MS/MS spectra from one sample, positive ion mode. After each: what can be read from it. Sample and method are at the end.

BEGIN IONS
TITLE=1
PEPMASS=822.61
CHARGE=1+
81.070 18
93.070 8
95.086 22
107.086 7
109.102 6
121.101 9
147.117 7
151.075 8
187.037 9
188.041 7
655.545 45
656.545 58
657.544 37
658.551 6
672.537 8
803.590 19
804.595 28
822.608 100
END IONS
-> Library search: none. Formula: undetermined. By mass alone: 147.117 C11H15+, 109.102 C8H13+, 107.086 C8H11+, 95.086 C7H11+, 93.070 C7H9+, 81.070 C6H9+. Elutes at 591 s.

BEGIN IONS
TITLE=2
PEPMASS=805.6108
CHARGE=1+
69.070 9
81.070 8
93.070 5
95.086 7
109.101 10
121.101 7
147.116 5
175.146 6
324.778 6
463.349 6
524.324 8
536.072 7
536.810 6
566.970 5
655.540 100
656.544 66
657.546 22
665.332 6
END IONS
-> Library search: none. Formula: undetermined. By mass alone: 109.101 C8H13+, 95.086 C7H11+, 93.070 C7H9+, 81.070 C6H9+, 69.070 C5H9+. Elutes at 592 s.

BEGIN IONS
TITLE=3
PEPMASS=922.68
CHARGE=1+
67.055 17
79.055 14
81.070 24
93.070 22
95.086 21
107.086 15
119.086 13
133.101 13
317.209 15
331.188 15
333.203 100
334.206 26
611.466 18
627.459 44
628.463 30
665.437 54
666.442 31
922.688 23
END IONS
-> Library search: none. Formula: undetermined. By mass alone: 119.086 C9H11+, 107.086 C8H11+, 95.086 C7H11+, 93.070 C7H9+, 81.070 C6H9+, 79.055 C6H7+, 67.055 C5H7+. Elutes at 595 s.

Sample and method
Sample origin: Euphorbiaceae
Mass spectrometer: Q-Exactive Plus
Preparation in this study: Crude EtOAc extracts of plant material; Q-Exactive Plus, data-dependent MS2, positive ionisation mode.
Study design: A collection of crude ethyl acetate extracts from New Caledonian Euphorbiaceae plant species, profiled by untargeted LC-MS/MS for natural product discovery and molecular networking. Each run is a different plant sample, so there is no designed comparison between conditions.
Material: plant crude extract
Setting: New Caledonia
Extract: ethyl acetate
Method: Q-Exactive Plus, ddMS2, positive mode
Project: New Caledonian Euphorbiaceae part1
